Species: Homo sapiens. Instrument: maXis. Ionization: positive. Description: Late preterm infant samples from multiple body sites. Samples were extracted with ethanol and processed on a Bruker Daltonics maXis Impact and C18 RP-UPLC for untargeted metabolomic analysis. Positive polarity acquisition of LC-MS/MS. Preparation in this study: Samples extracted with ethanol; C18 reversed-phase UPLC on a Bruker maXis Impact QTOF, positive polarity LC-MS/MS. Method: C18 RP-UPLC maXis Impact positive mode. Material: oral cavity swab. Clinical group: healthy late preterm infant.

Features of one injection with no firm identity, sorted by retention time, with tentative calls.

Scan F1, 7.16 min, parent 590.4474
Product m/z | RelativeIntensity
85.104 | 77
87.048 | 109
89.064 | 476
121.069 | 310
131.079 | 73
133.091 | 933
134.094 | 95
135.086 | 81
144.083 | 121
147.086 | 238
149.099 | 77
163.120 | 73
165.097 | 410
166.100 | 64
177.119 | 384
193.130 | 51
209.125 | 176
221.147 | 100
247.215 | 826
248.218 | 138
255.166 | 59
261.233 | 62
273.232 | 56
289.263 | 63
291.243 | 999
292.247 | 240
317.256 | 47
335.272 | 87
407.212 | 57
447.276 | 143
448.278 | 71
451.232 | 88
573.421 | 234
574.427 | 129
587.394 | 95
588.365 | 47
Ion formula probably C35H60NO6+. The call may need more than this one scan.

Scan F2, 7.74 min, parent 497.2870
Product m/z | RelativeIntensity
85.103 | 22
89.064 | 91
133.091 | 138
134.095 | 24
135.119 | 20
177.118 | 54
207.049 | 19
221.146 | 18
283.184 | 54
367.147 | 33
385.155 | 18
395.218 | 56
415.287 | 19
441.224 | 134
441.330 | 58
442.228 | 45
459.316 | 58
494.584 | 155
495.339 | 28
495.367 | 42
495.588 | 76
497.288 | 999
Precursor loses C4H8 to 441.224. Low-mass fragments fit 85.103 C6H13+. Formula: undetermined. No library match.

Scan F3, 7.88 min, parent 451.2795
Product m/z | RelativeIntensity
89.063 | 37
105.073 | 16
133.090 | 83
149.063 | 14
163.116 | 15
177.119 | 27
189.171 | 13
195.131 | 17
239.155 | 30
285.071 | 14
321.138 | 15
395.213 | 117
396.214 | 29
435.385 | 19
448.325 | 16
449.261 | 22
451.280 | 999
Ion formula probably C27H40NaO4+. Another ion of the same compound would help confirm this.

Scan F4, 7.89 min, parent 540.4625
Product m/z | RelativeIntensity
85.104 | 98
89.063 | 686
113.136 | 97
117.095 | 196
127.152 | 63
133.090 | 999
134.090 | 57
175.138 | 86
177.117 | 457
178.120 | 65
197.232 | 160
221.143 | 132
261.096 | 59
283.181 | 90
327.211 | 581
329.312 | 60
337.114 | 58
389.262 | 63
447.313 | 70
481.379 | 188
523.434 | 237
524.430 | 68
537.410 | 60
Ion formula probably C32H62NO5+. A better scan would help confirm this. Estimated probability 0.69.
Assigned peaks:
523.434 C32H59O5+ loss of NH3
524.430 C31H58NO5+ loss of CH4

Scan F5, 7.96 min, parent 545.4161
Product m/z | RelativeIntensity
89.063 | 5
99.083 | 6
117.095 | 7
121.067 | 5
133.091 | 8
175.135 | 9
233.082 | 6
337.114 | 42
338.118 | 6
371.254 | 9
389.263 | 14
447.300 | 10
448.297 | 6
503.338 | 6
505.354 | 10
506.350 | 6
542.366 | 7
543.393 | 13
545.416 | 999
Ion formula probably C32H58NaO5+. Another ion of the same compound would help confirm this.

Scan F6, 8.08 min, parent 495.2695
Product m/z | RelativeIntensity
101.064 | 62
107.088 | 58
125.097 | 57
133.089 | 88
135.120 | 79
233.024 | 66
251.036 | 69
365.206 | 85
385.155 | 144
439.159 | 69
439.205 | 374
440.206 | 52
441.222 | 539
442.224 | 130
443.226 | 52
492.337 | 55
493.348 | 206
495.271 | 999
Ion formula probably C30H40O4P+. A better scan would help confirm this. Estimated probability 0.72.
Candidates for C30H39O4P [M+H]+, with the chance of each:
tris(4-tert-butylphenyl) phosphate, CC(C)(C)c1ccc(OP(=O)(Oc2ccc(C(C)(C)C)cc2)Oc2ccc(C(C)(C)C)cc2)cc1 (0.22)
tris[4-(2-methylpropyl)phenyl] phosphate, CC(C)Cc1ccc(OP(=O)(Oc2ccc(CC(C)C)cc2)Oc2ccc(CC(C)C)cc2)cc1 (0.08)
Tris(tert-butylphenyl) phosphate, CC(C)(C)c1ccccc1OP(=O)(Oc1ccccc1C(C)(C)C)Oc1ccccc1C(C)(C)C (0.03)
none of these (0.67)
Assigned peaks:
125.097 C8H13O+
385.155 C22H26O4P+
439.205 C26H32O4P+ loss of C4H8
441.222 C26H34O4P+ loss of C4H6
495.271 precursor

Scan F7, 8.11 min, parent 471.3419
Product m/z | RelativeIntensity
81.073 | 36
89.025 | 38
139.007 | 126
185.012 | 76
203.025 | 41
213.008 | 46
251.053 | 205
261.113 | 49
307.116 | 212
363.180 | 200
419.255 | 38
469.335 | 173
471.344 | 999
Ion formula probably C30H47O4+. A better scan would help confirm this.

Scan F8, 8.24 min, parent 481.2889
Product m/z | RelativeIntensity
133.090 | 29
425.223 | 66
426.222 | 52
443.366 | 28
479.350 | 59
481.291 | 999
Ion formula probably C32H37N2O2+. A better scan would help confirm this.

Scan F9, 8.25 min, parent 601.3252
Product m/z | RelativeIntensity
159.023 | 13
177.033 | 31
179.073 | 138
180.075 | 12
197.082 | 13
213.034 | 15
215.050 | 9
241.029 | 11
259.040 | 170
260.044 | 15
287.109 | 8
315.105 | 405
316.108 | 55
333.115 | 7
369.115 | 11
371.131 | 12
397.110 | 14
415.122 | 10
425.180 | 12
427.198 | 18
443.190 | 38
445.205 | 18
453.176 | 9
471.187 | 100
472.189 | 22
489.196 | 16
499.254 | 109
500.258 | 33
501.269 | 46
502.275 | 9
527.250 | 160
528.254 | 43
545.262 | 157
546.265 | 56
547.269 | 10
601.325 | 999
Precursor loses C4H8 to 545.262. Tentative formulas, best first: C30H49O12+ 0.10. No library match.

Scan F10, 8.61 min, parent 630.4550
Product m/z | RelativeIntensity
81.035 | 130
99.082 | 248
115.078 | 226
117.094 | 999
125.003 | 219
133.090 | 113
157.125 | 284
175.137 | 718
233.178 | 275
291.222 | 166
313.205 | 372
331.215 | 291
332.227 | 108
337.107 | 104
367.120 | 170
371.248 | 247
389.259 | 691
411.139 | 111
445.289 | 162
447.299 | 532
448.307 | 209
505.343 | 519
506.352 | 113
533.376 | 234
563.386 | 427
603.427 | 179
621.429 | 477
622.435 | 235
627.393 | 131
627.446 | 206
Composition C32H65NNaO9+; not identified further. Another ion of the same compound would help confirm this. Estimated probability 0.91.
Assigned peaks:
81.035 C5H5O+
99.082 C6H11O+
389.259 C20H37O7+
447.299 C23H43O8+
505.343 C26H49O9+

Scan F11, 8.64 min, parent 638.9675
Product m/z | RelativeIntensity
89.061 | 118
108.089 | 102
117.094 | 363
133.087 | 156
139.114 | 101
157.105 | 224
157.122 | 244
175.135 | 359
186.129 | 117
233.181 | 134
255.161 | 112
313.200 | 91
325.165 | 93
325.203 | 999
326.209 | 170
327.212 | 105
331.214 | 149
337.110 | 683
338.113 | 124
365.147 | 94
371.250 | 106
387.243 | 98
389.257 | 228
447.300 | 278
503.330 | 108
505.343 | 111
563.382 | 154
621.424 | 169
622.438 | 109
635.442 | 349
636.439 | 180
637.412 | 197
Low-mass fragments fit 139.114 C9H15O+, 89.061 C4H9O2+. Formula: undetermined. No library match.

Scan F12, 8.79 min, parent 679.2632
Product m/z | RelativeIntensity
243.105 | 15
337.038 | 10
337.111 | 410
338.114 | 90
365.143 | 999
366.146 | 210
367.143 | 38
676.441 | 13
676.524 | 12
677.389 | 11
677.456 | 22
Tentative formulas, best first: C33H43O15+ 0.28. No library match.

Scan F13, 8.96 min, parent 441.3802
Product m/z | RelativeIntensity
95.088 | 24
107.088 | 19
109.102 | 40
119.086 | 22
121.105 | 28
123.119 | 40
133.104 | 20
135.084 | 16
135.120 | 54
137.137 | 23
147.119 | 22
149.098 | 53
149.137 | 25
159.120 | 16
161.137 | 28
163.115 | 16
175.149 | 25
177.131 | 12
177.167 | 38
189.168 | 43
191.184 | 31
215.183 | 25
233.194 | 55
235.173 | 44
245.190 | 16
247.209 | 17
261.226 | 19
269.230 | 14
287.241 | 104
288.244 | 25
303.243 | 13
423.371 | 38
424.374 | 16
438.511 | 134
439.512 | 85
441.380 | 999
Precursor loses H2O to 423.371. Formula: undetermined. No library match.

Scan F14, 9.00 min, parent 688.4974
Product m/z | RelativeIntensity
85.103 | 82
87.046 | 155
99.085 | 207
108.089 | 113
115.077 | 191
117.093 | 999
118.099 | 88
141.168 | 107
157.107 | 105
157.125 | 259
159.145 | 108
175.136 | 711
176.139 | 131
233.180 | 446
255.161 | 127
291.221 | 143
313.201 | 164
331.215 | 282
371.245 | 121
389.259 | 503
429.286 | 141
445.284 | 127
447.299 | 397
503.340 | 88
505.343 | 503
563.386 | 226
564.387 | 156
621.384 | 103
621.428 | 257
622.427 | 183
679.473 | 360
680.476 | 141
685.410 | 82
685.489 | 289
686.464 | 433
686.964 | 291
Ion formula probably C37H70NO10+. Another ion of the same compound would help confirm this. Estimated probability 0.74.
Assigned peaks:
87.046 C4H7O2+
115.077 C6H11O2+
255.161 C14H23O4+
313.201 C17H29O5+
371.245 C20H35O6+
389.259 C20H37O7+
429.286 C23H41O7+
445.284 C23H41O8+
447.299 C23H43O8+
505.343 C26H49O9+
563.386 C29H55O10+
622.427 C35H60NO8+ loss of C2H10O2

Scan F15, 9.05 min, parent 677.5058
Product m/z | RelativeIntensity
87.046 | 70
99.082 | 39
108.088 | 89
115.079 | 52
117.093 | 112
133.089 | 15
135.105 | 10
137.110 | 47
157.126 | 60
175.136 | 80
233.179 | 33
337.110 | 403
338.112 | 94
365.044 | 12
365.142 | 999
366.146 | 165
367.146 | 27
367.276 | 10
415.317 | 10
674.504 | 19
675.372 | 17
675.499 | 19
Ion formula probably C37H70N2NaO7+. A better scan would help confirm this.

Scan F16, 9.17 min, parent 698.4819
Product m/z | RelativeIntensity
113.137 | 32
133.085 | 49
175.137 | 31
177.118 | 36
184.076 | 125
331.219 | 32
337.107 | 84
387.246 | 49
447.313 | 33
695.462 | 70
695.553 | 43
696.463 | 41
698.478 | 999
Tentatively the lipid PC 30:4 (C38H68NO8P, [M+H]+). A better scan would help confirm this. Estimated probability 0.63.
Assigned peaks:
184.076 C12H10NO+
447.313 C27H43O5+
698.478 precursor
